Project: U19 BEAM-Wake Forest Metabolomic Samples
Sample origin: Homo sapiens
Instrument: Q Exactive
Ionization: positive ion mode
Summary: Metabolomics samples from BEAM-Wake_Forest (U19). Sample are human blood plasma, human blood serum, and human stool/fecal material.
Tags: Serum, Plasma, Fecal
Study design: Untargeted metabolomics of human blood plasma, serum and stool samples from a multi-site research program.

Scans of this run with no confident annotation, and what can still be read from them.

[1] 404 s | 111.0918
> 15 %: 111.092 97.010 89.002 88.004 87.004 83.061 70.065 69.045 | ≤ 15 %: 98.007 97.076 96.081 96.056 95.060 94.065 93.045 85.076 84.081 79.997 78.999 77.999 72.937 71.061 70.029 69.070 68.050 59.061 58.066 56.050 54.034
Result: Composition C6H11N2+; not identified further. This scan alone may not settle the call.

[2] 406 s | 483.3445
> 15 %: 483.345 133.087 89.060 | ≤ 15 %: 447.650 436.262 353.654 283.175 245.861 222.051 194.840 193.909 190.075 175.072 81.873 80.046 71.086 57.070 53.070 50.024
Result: Ion C29H48NaO4+, likely [M+Na]+ of C29H48O4; structure open. Likely class: Prenol lipids. This ion alone may not settle the call.
Fragment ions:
  57.070 C4H9+
  71.086 C5H11+
  175.072 C9H12NaO2+
  483.345 precursor

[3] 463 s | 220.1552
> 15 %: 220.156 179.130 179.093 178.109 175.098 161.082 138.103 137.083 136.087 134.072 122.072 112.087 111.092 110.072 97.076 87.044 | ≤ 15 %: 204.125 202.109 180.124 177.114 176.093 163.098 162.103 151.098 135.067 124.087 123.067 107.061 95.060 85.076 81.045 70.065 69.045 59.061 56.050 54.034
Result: Tentative composition C11H18N5+.
Fragment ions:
  54.034 C3H4N+
  56.050 C3H6N+
  59.061 C2H7N2+
  69.045 C3H5N2+
  70.065 C4H8N+
  81.045 C4H5N2+
  85.076 C4H9N2+
  95.060 C5H7N2+
  97.076 C5H9N2+
  107.061 C6H7N2+
  110.072 C5H8N3+
  111.092 C6H11N2+
  112.087 C5H10N3+
  122.072 C6H8N3+
  123.067 C5H7N4+
  124.087 C6H10N3+
  134.072 C7H8N3+
  135.067 C6H7N4+
  136.087 C7H10N3+
  137.083 C6H9N4+
  138.103 C7H12N3+
  151.098 C7H11N4+
  161.082 C8H9N4+
  162.103 C9H12N3+
  163.098 C8H11N4+
  175.098 C9H11N4+
  176.093 C8H10N5+
  178.109 C8H12N5+
  179.130 C9H15N4+
  180.124 C8H14N5+
  204.125 C10H14N5+
  220.156 precursor
